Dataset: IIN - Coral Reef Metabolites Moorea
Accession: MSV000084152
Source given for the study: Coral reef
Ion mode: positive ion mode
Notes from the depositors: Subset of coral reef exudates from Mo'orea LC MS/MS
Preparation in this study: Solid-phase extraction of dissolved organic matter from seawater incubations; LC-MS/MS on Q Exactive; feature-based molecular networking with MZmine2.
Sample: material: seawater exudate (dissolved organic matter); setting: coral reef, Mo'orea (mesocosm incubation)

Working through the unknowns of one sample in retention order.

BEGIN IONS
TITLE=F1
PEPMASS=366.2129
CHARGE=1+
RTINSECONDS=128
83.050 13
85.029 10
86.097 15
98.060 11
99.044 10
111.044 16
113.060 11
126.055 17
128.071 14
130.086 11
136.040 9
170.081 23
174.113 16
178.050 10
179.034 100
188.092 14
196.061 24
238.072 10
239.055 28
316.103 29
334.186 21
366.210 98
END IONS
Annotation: Neutral losses: CH4O to 334.186. Fragments with one fitting formula: 174.113 C8H16NO3+, 130.086 C6H12NO2+, 128.071 C6H10NO2+, 126.055 C6H8NO2+, 113.060 C6H9O2+, 111.044 C6H7O2+, 99.044 C5H7O2+, 98.060 C5H8NO+, 86.097 C5H12N+, 85.029 C4H5O2+, 83.050 C5H7O+. Formula: undetermined. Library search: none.

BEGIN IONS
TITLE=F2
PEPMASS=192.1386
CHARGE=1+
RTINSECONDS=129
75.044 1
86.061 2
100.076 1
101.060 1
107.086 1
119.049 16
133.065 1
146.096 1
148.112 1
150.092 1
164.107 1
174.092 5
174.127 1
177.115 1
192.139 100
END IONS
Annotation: The ion is C12H18NO+. Class: Benzene and substituted derivatives. A better scan would help confirm this.
Assigned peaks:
86.061: C4H8NO+
100.076: C5H10NO+ (C7H8 lost)
107.086: C8H11+ (C4H7NO lost)
119.049: C8H7O+ (C4H11N lost)
133.065: C9H9O+ (C3H9N lost)
146.096: C10H12N+ (C2H6O lost)
148.112: C10H14N+ (C2H4O lost)
150.092: C9H12NO+ (C3H6 lost)
164.107: C10H14NO+ (C2H4 lost)
174.127: C12H16N+ (H2O lost)
192.139: C12H18NO+ precursor

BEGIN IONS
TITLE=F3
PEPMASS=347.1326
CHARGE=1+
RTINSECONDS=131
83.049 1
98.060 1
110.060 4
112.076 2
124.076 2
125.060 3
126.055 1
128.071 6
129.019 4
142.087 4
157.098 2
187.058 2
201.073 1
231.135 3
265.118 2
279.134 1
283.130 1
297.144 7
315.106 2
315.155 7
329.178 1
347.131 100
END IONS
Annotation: Best ion formula, uncertain: C13H24NaO9+. A better scan would help confirm this.

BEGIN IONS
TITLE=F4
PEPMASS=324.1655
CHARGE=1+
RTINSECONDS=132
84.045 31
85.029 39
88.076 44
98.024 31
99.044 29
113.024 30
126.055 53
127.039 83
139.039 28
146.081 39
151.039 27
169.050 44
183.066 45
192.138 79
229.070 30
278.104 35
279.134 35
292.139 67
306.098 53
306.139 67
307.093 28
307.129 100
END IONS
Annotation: Neutral losses: CH4O to 292.139. Fragments with one fitting formula: 146.081 C6H12NO3+, 113.024 C5H5O3+, 99.044 C5H7O2+, 98.024 C4H4NO2+, 88.076 C4H10NO+, 85.029 C4H5O2+, 84.045 C4H6NO+. Commonly read as 84.045 (glutamate or glutamine fragment), though other structures fit. Formula: undetermined. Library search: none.

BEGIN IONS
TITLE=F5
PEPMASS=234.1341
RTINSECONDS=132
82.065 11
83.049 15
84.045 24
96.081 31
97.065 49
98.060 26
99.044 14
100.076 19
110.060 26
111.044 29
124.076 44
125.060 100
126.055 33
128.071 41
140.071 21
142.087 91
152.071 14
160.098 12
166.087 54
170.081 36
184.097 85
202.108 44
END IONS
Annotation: [M+H]+ of C10H19NO5; a weak lead is N-(4-hydroxy-2,5-dimethoxy-6-methyloxan-3-yl)acetamide, COC1OC(C)C(OC)C(O)C1NC(C)=O or something close to it. Class: Organooxygen compounds.
Assigned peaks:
82.065: C5H8N+
83.049: C5H7O+
84.045: C4H6NO+
96.081: C6H10N+
97.065: C6H9O+
98.060: C5H8NO+
99.044: C5H7O2+
100.076: C5H10NO+
110.060: C6H8NO+
111.044: C6H7O2+
124.076: C7H10NO+
125.060: C7H9O2+
126.055: C6H8NO2+
128.071: C6H10NO2+
140.071: C7H10NO2+ (C3H10O3 lost)
142.087: C7H12NO2+ (C3H8O3 lost)
152.071: C8H10NO2+ (C2H10O3 lost)
160.098: C7H14NO3+ (C3H6O2 lost)
166.087: C9H12NO2+ (CH8O3 lost)
170.081: C8H12NO3+ (C2H8O2 lost)
184.097: C9H14NO3+ (CH6O2 lost)
202.108: C9H16NO4+ (CH4O lost)

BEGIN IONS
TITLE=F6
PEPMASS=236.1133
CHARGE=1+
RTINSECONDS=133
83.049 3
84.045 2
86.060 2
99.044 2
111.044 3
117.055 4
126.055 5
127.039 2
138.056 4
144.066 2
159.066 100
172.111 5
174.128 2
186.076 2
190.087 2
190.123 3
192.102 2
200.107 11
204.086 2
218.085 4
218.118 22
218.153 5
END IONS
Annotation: Likely triacetin, CC(=O)OCC(COC(C)=O)OC(C)=O (C9H14O6, [M+NH4]+).
Assigned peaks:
159.066: C7H11O4+ (C2H7NO2 lost)
Candidates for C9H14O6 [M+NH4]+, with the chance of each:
triacetin, CC(=O)OCC(COC(C)=O)OC(C)=O 0.80
1,1-diacetyloxypropan-2-yl acetate, CC(=O)OC(C)C(OC(C)=O)OC(C)=O 0.04
something else 0.16

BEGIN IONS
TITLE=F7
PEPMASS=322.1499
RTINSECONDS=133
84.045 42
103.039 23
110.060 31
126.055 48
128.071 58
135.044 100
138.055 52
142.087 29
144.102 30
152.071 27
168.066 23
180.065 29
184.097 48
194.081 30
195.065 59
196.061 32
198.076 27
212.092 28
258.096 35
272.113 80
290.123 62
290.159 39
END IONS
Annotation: Ion C13H24NO8+, likely [M+H]+ of C13H23NO8; structure open.
Assigned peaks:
84.045: C4H6NO+
103.039: C4H7O3+
110.060: C6H8NO+
126.055: C6H8NO2+
128.071: C6H10NO2+
135.044: C8H7O2+
138.055: C7H8NO2+
142.087: C7H12NO2+
144.102: C7H14NO2+
152.071: C8H10NO2+
168.066: C8H10NO3+
184.097: C9H14NO3+
194.081: C10H12NO3+
195.065: C10H11O4+
212.092: C10H14NO4+
258.096: C11H16NO6+ (C2H8O2 lost)
272.113: C12H18NO6+ (CH6O2 lost)
290.123: C12H20NO7+ (CH4O lost)

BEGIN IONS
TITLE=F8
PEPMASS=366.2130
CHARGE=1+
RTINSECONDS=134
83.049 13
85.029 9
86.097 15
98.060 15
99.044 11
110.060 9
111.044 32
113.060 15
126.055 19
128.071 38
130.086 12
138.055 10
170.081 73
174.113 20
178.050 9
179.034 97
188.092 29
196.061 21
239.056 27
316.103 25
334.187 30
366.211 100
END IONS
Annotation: Neutral losses: CH4O to 334.187. Fragments with one fitting formula: 174.113 C8H16NO3+, 138.055 C7H8NO2+, 130.086 C6H12NO2+, 128.071 C6H10NO2+, 126.055 C6H8NO2+, 113.060 C6H9O2+, 111.044 C6H7O2+, 110.060 C6H8NO+, 99.044 C5H7O2+, 98.060 C5H8NO+, 86.097 C5H12N+, 85.029 C4H5O2+, 83.049 C5H7O+. Commonly read as 86.097 (leucine or isoleucine immonium), though other structures fit. Formula: undetermined. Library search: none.

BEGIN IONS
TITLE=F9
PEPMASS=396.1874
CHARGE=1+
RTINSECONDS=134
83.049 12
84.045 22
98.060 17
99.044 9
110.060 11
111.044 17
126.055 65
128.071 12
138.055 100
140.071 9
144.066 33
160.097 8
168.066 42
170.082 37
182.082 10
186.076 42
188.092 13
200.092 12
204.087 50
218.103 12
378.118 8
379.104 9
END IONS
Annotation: [M+H]+ of C16H29NO10; a weak lead is COC1OC(C)C(OC2OC(CO)C(O)C(OC)C2NC(C)=O)C(O)C1O or something close to it. Class: Organooxygen compounds.
Assigned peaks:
83.049: C5H7O+
84.045: C4H6NO+
98.060: C5H8NO+
99.044: C5H7O2+
110.060: C6H8NO+
111.044: C6H7O2+
126.055: C6H8NO2+
128.071: C6H10NO2+
138.055: C7H8NO2+
140.071: C7H10NO2+
144.066: C6H10NO3+
160.097: C7H14NO3+
168.066: C8H10NO3+
170.082: C8H12NO3+
182.082: C9H12NO3+
186.076: C8H12NO4+
188.092: C8H14NO4+
200.092: C9H14NO4+
204.087: C8H14NO5+
218.103: C9H16NO5+

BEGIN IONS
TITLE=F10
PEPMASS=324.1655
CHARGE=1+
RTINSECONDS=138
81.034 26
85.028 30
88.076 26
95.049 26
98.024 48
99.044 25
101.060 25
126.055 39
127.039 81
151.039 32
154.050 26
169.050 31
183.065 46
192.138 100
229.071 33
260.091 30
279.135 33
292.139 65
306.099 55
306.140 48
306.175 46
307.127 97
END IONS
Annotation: Neutral losses: CH4O to 292.139. Fragments with one fitting formula: 101.060 C5H9O2+, 99.044 C5H7O2+, 98.024 C4H4NO2+, 95.049 C6H7O+, 88.076 C4H10NO+, 85.028 C4H5O2+, 81.034 C5H5O+. Formula: undetermined. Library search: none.

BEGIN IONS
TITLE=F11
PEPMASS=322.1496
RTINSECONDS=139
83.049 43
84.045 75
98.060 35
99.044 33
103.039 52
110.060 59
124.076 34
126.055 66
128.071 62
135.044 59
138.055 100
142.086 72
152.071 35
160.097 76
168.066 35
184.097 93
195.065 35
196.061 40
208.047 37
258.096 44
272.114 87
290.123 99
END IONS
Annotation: Ion C13H24NO8+, likely [M+H]+ of C13H23NO8; structure open.
Assigned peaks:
83.049: C5H7O+
84.045: C4H6NO+
98.060: C5H8NO+
99.044: C5H7O2+
103.039: C4H7O3+
110.060: C6H8NO+
124.076: C7H10NO+
126.055: C6H8NO2+
128.071: C6H10NO2+
135.044: C8H7O2+
138.055: C7H8NO2+
142.086: C7H12NO2+
152.071: C8H10NO2+
160.097: C7H14NO3+
168.066: C8H10NO3+
184.097: C9H14NO3+
195.065: C10H11O4+
272.114: C12H18NO6+ (CH6O2 lost)
290.123: C12H20NO7+ (CH4O lost)

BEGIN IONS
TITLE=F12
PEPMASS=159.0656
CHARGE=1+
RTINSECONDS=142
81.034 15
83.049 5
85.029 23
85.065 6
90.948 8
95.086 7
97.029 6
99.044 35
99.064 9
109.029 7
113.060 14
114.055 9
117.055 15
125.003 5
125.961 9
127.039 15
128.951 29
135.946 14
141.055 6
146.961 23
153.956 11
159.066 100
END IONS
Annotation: Ion C7H11O4+, likely [M+H]+ of C7H10O4; structure open.
Assigned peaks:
81.034: C5H5O+ (C2H6O3 lost)
83.049: C5H7O+ (C2H4O3 lost)
85.029: C4H5O2+ (C3H6O2 lost)
85.065: C5H9O+ (C2H2O3 lost)
97.029: C5H5O2+ (C2H6O2 lost)
99.044: C5H7O2+ (C2H4O2 lost)
109.029: C6H5O2+ (CH6O2 lost)
113.060: C6H9O2+ (CH2O2 lost)
117.055: C5H9O3+ (C2H2O lost)
127.039: C6H7O3+ (CH4O lost)
141.055: C7H9O3+ (H2O lost)
159.066: C7H11O4+ precursor

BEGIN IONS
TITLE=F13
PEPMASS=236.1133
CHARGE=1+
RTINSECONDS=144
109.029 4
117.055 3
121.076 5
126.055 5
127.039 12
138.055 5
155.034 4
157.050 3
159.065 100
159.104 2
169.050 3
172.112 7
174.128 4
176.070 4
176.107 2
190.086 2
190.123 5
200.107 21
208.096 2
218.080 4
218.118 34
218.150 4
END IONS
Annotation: Likely triacetin, CC(=O)OCC(COC(C)=O)OC(C)=O (C9H14O6, [M+NH4]+).
Assigned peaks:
109.029: C6H5O2+
127.039: C6H7O3+
159.065: C7H11O4+ (C2H7NO2 lost)
Candidates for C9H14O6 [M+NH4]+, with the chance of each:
triacetin, CC(=O)OCC(COC(C)=O)OC(C)=O 0.78
1,1-diacetyloxypropan-2-yl acetate, CC(=O)OC(C)C(OC(C)=O)OC(C)=O 0.04
something else 0.18

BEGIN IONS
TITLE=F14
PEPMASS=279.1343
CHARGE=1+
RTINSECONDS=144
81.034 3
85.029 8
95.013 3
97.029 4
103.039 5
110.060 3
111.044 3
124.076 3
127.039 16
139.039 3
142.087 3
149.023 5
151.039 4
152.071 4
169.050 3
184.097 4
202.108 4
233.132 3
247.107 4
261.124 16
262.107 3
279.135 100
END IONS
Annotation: Best ion formula, uncertain: C14H19N2O4+. A better scan would help confirm this.
Assigned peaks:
81.034: C5H5O+
85.029: C4H5O2+
95.013: C5H3O2+
97.029: C5H5O2+
103.039: C4H7O3+
110.060: C6H8NO+
111.044: C6H7O2+
124.076: C7H10NO+
127.039: C6H7O3+
139.039: C7H7O3+
142.087: C7H12NO2+
149.023: C8H5O3+
151.039: C8H7O3+
152.071: C8H10NO2+
169.050: C8H9O4+
184.097: C9H14NO3+ (C5H5NO lost)
202.108: C9H16NO4+ (C5H3N lost)
247.107: C13H15N2O3+ (CH4O lost)
261.124: C14H17N2O3+ (H2O lost)
279.135: C14H19N2O4+ precursor

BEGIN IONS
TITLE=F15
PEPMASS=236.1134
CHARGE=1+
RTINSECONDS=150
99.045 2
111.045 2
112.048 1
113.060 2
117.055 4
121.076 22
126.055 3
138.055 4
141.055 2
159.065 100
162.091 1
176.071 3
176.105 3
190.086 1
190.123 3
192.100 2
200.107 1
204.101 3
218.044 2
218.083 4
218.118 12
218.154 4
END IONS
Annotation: Likely triacetin, CC(=O)OCC(COC(C)=O)OC(C)=O (C9H14O6, [M+NH4]+).
Assigned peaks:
117.055: C5H9O3+
159.065: C7H11O4+ (C2H7NO2 lost)
Candidates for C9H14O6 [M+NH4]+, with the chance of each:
triacetin, CC(=O)OCC(COC(C)=O)OC(C)=O 0.79
1,1-diacetyloxypropan-2-yl acetate, CC(=O)OC(C)C(OC(C)=O)OC(C)=O 0.04
something else 0.17

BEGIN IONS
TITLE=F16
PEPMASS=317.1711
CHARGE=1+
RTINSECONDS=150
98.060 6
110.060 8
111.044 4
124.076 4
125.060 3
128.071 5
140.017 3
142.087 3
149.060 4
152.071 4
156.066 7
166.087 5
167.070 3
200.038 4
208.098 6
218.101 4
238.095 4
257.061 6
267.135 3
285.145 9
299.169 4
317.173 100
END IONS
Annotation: Neutral losses: CH4O to 285.145. Fragments with one fitting formula: 166.087 C9H12NO2+, 156.066 C7H10NO3+, 152.071 C8H10NO2+, 142.087 C7H12NO2+, 128.071 C6H10NO2+, 125.060 C7H9O2+, 124.076 C7H10NO+, 111.044 C6H7O2+, 110.060 C6H8NO+, 98.060 C5H8NO+. Tentative formulas, best first: C14H25N2O6+ 0.30. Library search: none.

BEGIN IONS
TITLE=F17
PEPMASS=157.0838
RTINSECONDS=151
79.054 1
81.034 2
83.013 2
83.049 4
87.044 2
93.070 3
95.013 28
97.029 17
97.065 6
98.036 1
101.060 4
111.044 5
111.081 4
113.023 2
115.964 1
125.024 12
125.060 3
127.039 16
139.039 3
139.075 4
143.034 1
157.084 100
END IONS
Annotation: Fragments with one fitting formula: 113.023 C5H5O3+, 111.044 C6H7O2+, 101.060 C5H9O2+, 97.029 C5H5O2+, 87.044 C4H7O2+, 83.049 C5H7O+, 83.013 C4H3O2+, 81.034 C5H5O+. Formula: undetermined. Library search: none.

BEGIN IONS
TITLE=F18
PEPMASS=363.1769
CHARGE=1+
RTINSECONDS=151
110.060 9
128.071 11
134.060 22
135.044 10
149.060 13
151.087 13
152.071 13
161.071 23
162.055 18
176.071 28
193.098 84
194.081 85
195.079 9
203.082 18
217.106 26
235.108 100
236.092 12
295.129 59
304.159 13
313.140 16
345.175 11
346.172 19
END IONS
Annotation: Ion C15H27N2O8+, likely [M+H]+ of C15H26N2O8; structure open.
Assigned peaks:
110.060: C6H8NO+
128.071: C6H10NO2+
134.060: C8H8NO+
135.044: C8H7O2+
149.060: C9H9O2+
151.087: C8H11N2O+
152.071: C8H10NO2+
161.071: C9H9N2O+
162.055: C9H8NO2+
176.071: C10H10NO2+
193.098: C10H13N2O2+
194.081: C10H12NO3+
235.108: C12H15N2O3+
236.092: C12H14NO4+
295.129: C14H19N2O5+ (CH8O3 lost)
313.140: C14H21N2O6+ (CH6O2 lost)
Candidates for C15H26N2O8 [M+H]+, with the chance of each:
COC(=O)C1(OC)CC(O)C(NC(C)=O)C(C(NC(C)=O)C(C)O)O1 (in silico) 0.13
something else 0.87

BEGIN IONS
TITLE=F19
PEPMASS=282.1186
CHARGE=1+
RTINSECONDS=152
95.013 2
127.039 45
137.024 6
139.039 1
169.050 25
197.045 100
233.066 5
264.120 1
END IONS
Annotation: Ion C10H20NO8+, likely [M+NH4]+ of C10H16O8; structure open.
Assigned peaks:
127.039: C6H7O3+
137.024: C7H5O3+
169.050: C8H9O4+
197.045: C9H9O5+ (CH11NO3 lost)
233.066: C9H13O7+ (CH7NO lost)

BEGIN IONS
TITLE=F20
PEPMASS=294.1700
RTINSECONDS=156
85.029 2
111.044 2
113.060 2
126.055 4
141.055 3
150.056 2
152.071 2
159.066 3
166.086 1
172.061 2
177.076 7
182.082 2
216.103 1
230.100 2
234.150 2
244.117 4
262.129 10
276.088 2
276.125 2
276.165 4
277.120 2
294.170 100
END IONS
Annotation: Best ion formula, uncertain: C16H24NO4+.
Assigned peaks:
85.029: C4H5O2+
111.044: C6H7O2+
113.060: C6H9O2+
126.055: C6H8NO2+
141.055: C7H9O3+
150.056: C8H8NO2+
152.071: C8H10NO2+
159.066: C7H11O4+
166.086: C9H12NO2+
172.061: C7H10NO4+
182.082: C9H12NO3+
234.150: C14H20NO2+ (C2H4O2 lost)
294.170: C16H24NO4+ precursor

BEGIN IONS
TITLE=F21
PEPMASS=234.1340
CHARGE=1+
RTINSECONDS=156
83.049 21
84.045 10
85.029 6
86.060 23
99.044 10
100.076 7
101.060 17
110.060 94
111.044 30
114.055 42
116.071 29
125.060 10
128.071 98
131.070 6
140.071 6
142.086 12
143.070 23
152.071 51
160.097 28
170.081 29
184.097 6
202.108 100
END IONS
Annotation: [M+H]+ of C10H19NO5; a weak lead is N-(4-hydroxy-5,6-dimethoxy-2-methyloxan-3-yl)acetamide, COC1OC(C)C(NC(C)=O)C(O)C1OC or something close to it. Class: Organooxygen compounds.
Assigned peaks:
83.049: C5H7O+
84.045: C4H6NO+
85.029: C4H5O2+
86.060: C4H8NO+
99.044: C5H7O2+
100.076: C5H10NO+
101.060: C5H9O2+
110.060: C6H8NO+
111.044: C6H7O2+
114.055: C5H8NO2+
116.071: C5H10NO2+
125.060: C7H9O2+
128.071: C6H10NO2+
131.070: C6H11O3+
140.071: C7H10NO2+ (C3H10O3 lost)
142.086: C7H12NO2+ (C3H8O3 lost)
143.070: C7H11O3+ (C3H9NO2 lost)
152.071: C8H10NO2+ (C2H10O3 lost)
160.097: C7H14NO3+ (C3H6O2 lost)
170.081: C8H12NO3+ (C2H8O2 lost)
184.097: C9H14NO3+ (CH6O2 lost)
202.108: C9H16NO4+ (CH4O lost)

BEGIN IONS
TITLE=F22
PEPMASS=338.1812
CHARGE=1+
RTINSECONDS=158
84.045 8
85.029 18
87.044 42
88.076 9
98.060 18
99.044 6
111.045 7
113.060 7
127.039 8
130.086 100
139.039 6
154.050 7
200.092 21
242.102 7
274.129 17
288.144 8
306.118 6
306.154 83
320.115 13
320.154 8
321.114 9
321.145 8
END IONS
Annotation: Best ion formula, uncertain: C14H28NO8+. This spectrum alone may not be enough to confirm it.
Assigned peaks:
84.045: C4H6NO+
85.029: C4H5O2+
87.044: C4H7O2+
88.076: C4H10NO+
98.060: C5H8NO+
99.044: C5H7O2+
111.045: C6H7O2+
113.060: C6H9O2+
127.039: C6H7O3+
130.086: C6H12NO2+
139.039: C7H7O3+
154.050: C7H8NO3+
242.102: C11H16NO5+ (C3H12O3 lost)
274.129: C12H20NO6+ (C2H8O2 lost)
288.144: C13H22NO6+ (CH6O2 lost)
306.154: C13H24NO7+ (CH4O lost)
